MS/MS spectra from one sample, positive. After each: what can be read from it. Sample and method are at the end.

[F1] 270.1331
strong (>30%): 57.0707 [C4H9+] 69.0706 [C5H9+] 70.0658 [C4H8N+] 71.0863 [C5H11+] 81.0703 [C6H9+] 83.0861 [C6H11+] 85.1019 [C6H13+] 95.0860 [C7H11+] 97.1020 [C7H13+] 109.1016 [C8H13+] 151.0868 163.1121 [C11H15O+] 193.0971 240.2690 252.2690
medium (5-30%): 60.0448 [C2H6NO+] 67.0550 [C5H7+] 71.0499 [C4H7O+] 81.0339 [C5H5O+] 88.0762 [C4H10NO+] 97.0654 [C6H9O+] 98.0441 105.0703 [C8H9+] 108.0455 [C6H6NO+] 111.0805 [C7H11O+] 123.1175 [C9H15+] 124.0399 [C6H6NO2+] 149.0705 149.0954 224.0918 [C11H14NO4+] 242.1530
Which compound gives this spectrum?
Ion formula probably C13H20NO5+. Elutes at 839 s.

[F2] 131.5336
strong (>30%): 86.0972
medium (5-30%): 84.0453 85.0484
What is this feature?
No formula scored well. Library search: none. Elutes at 840 s.

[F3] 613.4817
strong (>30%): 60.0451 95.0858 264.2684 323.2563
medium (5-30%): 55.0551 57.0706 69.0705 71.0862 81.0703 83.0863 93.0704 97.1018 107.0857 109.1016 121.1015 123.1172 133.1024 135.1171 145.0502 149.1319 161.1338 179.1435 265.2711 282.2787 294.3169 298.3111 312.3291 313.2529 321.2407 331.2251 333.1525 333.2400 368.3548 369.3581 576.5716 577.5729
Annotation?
Ion formula probably C39H65O5+. Elutes at 839 s.

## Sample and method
Source given for the study: cereal vinegar sediment (food)
Acquired on: Q Exactive HF-X
Sample metadata: material: cereal vinegar sediment; method: positive mode, HSS T3, Q Exactive HF-X; extract: 80% methanol
Title: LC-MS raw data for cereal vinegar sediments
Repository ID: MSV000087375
